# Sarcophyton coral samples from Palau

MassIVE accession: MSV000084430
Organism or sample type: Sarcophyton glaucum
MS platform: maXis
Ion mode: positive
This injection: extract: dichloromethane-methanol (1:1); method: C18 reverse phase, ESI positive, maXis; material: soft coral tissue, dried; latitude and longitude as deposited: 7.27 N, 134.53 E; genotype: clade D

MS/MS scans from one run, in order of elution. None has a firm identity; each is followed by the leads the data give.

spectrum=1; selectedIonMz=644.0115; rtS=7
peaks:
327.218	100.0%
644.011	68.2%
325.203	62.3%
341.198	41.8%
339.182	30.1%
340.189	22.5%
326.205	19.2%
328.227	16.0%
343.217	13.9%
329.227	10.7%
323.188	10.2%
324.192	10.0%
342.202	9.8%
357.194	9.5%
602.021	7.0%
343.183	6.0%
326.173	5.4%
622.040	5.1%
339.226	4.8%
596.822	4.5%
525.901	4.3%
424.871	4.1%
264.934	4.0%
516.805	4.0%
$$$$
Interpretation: Reads as inorganic or metal-containing ion. This scan alone may not settle the call. Confidence 0.78.

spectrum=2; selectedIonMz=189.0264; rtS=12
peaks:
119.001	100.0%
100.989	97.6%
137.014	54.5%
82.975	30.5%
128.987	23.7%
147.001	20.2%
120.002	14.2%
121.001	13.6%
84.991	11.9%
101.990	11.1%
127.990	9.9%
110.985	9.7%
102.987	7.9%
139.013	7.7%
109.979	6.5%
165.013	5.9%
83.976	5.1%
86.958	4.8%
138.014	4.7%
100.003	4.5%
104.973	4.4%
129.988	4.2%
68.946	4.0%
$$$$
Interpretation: Reads as inorganic or metal-containing ion. This scan alone may not settle the call. Confidence 0.78.

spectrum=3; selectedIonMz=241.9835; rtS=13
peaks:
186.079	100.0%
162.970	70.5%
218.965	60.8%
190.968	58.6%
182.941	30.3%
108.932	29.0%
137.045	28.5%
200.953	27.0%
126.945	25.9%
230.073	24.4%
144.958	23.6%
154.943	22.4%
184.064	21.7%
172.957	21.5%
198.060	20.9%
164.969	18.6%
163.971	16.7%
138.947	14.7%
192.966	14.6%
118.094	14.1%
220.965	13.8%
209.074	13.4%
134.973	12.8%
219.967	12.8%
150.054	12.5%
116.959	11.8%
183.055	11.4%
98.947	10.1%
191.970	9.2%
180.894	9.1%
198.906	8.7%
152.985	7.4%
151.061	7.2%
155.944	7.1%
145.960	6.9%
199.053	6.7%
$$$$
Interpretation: Reads as inorganic or metal-containing ion. Confidence 0.80.

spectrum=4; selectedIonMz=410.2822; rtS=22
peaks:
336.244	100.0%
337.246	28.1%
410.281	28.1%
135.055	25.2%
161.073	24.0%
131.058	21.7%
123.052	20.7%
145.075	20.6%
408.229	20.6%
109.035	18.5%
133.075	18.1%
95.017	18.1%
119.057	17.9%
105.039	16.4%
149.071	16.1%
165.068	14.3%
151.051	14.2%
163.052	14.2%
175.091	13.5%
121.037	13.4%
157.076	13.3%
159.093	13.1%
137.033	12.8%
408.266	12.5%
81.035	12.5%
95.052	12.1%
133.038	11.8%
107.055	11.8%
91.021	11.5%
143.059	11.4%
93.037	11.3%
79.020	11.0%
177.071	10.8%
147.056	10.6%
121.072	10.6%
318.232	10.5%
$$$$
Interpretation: No formula scored well. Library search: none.

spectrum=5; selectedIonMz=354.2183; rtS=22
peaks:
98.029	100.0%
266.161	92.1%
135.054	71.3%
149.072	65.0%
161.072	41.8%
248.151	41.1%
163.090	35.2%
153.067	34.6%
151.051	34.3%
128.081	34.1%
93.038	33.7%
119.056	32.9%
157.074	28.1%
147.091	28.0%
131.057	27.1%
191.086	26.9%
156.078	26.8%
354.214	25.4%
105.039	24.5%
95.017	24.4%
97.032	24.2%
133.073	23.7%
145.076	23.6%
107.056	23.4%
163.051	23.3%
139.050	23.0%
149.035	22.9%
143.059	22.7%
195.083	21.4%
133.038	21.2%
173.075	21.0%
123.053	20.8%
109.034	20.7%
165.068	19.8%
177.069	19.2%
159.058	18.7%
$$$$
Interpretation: Fragments with one fitting formula: 139.050 C6H7N2O2+. No formula scored well. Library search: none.

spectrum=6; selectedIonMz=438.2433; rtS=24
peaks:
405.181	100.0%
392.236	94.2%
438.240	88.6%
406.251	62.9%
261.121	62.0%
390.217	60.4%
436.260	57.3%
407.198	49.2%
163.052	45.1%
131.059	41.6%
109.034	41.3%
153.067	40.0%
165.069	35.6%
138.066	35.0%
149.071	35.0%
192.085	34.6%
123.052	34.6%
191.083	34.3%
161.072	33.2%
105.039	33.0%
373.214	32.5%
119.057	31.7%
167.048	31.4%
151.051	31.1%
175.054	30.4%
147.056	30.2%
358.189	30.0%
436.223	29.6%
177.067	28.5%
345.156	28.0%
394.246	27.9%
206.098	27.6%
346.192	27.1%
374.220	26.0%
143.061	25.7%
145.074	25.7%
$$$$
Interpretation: Losses from the precursor: CH2O2 to 392.236. Fragments with one fitting formula: 138.066 C6H8N3O+. No formula scored well. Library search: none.

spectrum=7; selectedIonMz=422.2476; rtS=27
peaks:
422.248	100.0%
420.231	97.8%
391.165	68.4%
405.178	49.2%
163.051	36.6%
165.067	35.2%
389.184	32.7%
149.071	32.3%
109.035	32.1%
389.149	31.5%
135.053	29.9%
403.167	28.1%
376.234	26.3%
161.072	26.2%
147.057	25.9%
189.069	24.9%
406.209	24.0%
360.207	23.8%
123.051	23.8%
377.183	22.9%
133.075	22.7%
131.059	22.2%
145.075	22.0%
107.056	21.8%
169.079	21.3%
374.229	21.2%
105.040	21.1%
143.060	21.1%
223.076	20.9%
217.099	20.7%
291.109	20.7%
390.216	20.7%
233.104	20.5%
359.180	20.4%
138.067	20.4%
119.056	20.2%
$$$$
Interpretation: Fragments with one fitting formula: 138.067 C6H8N3O+. No formula scored well. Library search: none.

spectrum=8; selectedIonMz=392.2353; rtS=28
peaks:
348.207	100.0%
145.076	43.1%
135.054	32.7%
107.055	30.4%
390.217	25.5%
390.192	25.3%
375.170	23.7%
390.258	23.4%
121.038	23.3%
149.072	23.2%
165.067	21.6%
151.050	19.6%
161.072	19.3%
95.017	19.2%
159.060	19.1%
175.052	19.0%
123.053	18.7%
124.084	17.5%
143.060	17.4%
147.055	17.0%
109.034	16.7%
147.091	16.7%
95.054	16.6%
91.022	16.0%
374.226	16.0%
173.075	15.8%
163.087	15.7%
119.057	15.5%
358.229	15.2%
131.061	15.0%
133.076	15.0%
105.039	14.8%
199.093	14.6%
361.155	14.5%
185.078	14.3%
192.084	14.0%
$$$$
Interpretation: No formula scored well. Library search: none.

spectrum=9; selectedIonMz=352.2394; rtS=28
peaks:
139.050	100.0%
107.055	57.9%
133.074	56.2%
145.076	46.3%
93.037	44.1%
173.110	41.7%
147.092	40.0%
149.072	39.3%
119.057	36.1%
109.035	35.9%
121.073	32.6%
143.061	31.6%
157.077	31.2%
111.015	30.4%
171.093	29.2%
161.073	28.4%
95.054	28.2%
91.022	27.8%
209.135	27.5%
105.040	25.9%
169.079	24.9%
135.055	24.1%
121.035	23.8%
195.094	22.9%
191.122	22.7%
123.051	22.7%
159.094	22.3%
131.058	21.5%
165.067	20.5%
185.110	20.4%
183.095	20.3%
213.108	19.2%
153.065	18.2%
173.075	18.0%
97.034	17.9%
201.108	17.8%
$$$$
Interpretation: Fragments with one fitting formula: 139.050 C6H7N2O2+. No formula scored well. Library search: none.

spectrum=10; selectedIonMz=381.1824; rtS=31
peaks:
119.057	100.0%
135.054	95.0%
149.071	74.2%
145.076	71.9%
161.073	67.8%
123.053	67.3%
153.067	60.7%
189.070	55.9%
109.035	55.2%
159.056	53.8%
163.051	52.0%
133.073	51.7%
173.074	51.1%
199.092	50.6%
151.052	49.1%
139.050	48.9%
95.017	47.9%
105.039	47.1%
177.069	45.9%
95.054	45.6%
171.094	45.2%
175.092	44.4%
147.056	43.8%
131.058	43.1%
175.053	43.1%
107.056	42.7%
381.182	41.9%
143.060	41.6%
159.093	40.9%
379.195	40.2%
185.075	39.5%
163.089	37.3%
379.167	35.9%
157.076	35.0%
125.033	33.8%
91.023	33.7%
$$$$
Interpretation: Ion formula C22H25N2O4+; adduct and structure open. This scan alone may not settle the call.

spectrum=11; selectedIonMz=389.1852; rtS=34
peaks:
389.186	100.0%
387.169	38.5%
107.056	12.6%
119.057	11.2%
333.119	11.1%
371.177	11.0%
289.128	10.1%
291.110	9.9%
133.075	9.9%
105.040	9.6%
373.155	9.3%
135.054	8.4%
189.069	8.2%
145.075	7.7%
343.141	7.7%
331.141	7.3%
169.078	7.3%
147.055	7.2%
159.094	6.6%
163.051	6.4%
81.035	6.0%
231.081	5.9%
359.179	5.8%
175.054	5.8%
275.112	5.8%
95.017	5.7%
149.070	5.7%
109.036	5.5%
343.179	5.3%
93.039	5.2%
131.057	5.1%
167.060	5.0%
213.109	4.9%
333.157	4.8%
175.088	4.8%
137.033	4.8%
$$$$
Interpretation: Best ion formula, uncertain: C24H25N2O3+. May be an in-source fragment.

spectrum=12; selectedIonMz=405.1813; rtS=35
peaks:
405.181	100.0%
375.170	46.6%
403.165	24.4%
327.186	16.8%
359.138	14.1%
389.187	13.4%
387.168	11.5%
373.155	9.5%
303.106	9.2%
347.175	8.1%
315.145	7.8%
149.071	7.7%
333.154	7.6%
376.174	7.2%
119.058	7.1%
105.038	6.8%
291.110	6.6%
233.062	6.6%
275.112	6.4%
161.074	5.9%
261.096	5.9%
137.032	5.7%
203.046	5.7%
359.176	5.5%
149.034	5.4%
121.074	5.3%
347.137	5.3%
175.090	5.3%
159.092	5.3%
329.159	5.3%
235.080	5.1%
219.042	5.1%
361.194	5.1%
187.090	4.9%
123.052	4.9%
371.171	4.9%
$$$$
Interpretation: Best ion formula, uncertain: C24H25N2O4+.

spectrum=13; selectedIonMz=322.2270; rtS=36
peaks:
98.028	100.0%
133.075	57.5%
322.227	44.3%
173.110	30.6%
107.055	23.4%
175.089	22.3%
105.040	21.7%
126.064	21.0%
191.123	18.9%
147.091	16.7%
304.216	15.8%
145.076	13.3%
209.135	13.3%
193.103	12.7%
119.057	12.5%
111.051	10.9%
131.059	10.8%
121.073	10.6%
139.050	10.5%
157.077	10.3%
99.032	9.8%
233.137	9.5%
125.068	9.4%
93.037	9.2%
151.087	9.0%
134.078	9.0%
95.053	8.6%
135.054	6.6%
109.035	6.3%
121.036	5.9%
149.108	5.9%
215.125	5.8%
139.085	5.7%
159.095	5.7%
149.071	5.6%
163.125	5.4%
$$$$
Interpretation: Losses from the precursor: H2O to 304.216. Fragments with one fitting formula: 149.108 C9H13N2+. No formula scored well. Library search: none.

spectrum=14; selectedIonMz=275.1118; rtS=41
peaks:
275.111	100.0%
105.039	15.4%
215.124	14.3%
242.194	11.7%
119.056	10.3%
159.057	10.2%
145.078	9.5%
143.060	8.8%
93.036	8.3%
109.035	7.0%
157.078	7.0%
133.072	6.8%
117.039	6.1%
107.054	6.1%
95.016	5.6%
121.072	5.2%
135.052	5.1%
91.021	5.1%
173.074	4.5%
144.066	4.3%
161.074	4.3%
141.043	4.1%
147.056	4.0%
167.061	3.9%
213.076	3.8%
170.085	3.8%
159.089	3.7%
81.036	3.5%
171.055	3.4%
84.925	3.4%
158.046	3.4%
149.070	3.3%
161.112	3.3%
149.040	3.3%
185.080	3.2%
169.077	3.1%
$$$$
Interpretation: No formula scored well. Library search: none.

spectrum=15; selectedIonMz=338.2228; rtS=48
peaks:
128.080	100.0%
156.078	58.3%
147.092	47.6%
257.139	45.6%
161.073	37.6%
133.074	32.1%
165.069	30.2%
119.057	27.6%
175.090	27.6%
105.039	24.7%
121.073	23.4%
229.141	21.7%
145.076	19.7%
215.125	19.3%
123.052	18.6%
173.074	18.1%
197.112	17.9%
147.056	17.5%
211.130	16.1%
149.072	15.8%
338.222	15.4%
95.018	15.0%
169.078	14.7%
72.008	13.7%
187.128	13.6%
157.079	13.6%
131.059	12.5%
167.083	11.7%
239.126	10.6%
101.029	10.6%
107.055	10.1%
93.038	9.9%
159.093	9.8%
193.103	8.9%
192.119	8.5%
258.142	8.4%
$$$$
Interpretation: Fragments with one fitting formula: 72.008 C2H2NO2+. No formula scored well. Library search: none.

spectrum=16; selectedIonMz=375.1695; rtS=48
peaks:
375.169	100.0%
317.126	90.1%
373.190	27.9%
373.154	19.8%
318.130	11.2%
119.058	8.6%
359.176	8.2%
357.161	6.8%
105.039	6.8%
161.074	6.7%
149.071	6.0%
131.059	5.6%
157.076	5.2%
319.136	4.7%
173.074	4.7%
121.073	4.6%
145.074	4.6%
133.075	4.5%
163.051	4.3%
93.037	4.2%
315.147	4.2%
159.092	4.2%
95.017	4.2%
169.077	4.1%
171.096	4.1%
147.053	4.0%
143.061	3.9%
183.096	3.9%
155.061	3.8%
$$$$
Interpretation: Best ion formula, uncertain: C23H23N2O3+. May be an in-source fragment.
